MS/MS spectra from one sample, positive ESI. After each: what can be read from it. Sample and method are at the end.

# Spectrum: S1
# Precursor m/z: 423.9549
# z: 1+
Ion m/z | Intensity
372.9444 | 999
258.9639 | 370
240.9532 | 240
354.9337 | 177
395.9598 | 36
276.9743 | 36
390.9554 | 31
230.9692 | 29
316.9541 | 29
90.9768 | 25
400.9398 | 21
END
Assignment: Likely inorganic or metal-containing ion. Estimated probability 0.80. Retention time: 36 s.

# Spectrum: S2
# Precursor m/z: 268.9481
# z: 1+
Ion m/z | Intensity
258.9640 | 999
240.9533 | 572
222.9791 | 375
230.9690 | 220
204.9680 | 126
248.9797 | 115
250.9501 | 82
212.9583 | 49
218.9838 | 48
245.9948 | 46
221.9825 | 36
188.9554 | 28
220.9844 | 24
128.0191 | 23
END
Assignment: Likely inorganic or metal-containing ion. Estimated probability 0.80. Retention time: 36 s.

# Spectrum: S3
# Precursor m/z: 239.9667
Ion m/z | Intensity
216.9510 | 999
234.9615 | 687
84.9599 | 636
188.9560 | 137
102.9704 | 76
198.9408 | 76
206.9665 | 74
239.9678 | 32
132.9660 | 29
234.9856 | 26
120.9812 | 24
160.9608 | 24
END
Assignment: Likely inorganic or metal-containing ion. Estimated probability 0.80. Retention time: 37 s.

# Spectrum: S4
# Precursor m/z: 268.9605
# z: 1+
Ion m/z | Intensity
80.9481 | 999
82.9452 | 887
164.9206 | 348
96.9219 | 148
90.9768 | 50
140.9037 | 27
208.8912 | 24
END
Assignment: Likely inorganic or metal-containing ion. Estimated probability 0.80. Retention time: 37 s.

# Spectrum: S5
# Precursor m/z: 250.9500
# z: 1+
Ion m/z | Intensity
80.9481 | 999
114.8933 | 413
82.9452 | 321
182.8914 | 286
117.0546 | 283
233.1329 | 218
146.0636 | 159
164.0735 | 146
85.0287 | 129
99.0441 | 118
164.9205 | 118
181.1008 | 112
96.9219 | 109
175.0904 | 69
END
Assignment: Not annotated. Retention time: 37 s.

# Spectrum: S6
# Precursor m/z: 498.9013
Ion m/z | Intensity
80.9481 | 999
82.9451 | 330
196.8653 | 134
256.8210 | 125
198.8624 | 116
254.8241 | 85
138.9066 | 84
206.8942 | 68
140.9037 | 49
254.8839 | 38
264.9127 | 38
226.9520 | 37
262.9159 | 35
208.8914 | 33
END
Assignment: Likely inorganic or metal-containing ion. Estimated probability 0.80. Retention time: 37 s.

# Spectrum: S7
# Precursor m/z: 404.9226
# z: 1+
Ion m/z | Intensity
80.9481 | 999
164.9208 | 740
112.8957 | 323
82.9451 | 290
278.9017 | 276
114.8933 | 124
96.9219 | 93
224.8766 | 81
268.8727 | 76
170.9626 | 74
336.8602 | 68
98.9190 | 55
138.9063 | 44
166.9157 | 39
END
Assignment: Likely inorganic or metal-containing ion. Estimated probability 0.80. Retention time: 38 s.

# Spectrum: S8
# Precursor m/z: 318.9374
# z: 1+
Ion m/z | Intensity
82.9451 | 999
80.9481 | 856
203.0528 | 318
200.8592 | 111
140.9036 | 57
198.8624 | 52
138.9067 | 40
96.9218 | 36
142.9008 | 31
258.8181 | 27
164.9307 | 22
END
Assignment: Likely inorganic or metal-containing ion. Estimated probability 0.80. Retention time: 38 s.

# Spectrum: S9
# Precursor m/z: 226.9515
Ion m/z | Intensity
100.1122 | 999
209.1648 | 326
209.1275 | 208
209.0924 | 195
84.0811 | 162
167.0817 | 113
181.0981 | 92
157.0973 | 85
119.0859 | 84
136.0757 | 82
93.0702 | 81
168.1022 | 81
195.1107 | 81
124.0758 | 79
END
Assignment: Likely inorganic or metal-containing ion. A better scan would help confirm this. Estimated probability 0.78. Retention time: 39 s.

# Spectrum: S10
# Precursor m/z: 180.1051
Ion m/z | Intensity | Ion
180.1020 | 999 | precursor
162.0915 | 106 | C10H12NO+ (loss of H2O)
121.0887 | 61 | C8H11N+•
148.0757 | 28 | C9H10NO+ (loss of CH4O)
134.0964 | 25 | C9H12N+ (loss of CH2O2)
162.1278 | 13 | 
120.0809 | 13 | C8H10N+ (loss of C2H4O2)
165.0785 | 12 | C9H11NO2+•
121.0651 | 12 | C8H9O+ (loss of C2H5NO)
101.0598 | 10 | C5H9O2+ (loss of C5H5N)
163.0616 | 7 | 
107.0732 | 7 | 
152.1070 | 6 | C9H14NO+ (loss of CO)
85.0287 | 6 | C4H5O2+ (loss of C6H9N)
END
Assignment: Ion C10H14NO2+, likely [M+H]+ of C10H13NO2; structure open. Estimated probability 0.89. Retention time: 39 s.

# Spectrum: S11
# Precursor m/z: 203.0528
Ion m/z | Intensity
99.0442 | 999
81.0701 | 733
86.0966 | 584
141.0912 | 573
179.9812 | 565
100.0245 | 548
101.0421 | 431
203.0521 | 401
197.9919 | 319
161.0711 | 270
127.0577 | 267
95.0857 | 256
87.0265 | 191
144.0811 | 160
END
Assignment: Unassigned. Retention time: 40 s.

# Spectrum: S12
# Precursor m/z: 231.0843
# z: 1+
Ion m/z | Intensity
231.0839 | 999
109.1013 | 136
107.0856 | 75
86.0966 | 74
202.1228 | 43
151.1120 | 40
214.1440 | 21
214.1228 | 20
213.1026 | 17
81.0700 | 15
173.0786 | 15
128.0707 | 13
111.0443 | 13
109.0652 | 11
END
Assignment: Small ions: 128.0707 C6H10NO2+, 107.0856 C8H11+, 81.0700 C6H9+. Retention time: 41 s.

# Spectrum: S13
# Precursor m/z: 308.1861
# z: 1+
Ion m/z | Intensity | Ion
308.1859 | 999 | precursor
291.1337 | 40 | 
290.1058 | 14 | 
290.1756 | 14 | C17H24NO3+ (loss of H2O)
290.1424 | 11 | 
178.1595 | 8 | C12H20N+
291.0984 | 8 | 
248.1642 | 8 | C15H22NO2+ (loss of C2H4O2)
264.1966 | 8 | C16H26NO2+ (loss of CO2)
138.0555 | 8 | C7H8NO2+
111.0442 | 7 | C6H7O2+
262.1055 | 7 | 
123.1046 | 7 | 
262.1807 | 6 | C16H24NO2+ (loss of CH2O2)
END
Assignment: Ion C17H26NO4+, likely [M+H]+ of C17H25NO4; structure open. A better scan would help confirm this. Estimated probability 0.80. Retention time: 43 s.

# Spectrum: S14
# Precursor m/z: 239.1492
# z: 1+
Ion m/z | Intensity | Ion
89.0599 | 999 | C4H9O2+ (piece *CCOCCO)
133.0861 | 443 | C6H13O3+ (piece *CCOCCOCCO)
221.0938 | 54 | 
221.1303 | 45 | 
177.1131 | 39 | 
179.0895 | 34 | 
151.0970 | 31 | 
193.0985 | 30 | 
195.1244 | 26 | 
222.0768 | 23 | 
87.0442 | 23 | 
194.0820 | 22 | 
END
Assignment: [M+H]+ of C10H22O6, probably pentaethylene glycol, OCCOCCOCCOCCOCCO. Likely class: Organooxygen compounds. Estimated probability 0.84. Retention time: 43 s.
Candidates for C10H22O6 [M+H]+, with the chance of each: pentaethylene glycol, OCCOCCOCCOCCOCCO 0.84 | none of these 0.16

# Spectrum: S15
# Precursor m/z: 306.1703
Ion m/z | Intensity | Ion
306.1702 | 999 | precursor
274.1462 | 32 | 
96.0809 | 31 | C6H10N+
288.1602 | 23 | C17H22NO3+ (loss of H2O)
288.1273 | 15 | 
262.1810 | 14 | C16H24NO2+ (loss of CO2)
246.1499 | 13 | C15H20NO2+ (loss of C2H4O2)
289.1206 | 11 | 
271.0811 | 9 | 
288.1961 | 9 | 
154.0864 | 9 | C8H12NO2+
260.1677 | 9 | 
260.1281 | 9 | C15H18NO3+ (loss of C2H6O)
178.1590 | 9 | C12H20N+
END
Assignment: The ion is C17H24NO4+. Estimated probability 1.00. Retention time: 44 s.

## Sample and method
Source given for the study: Ocean Environmental Samples
Mass spectrometer: Q Exactive
Method: Q Exactive
Data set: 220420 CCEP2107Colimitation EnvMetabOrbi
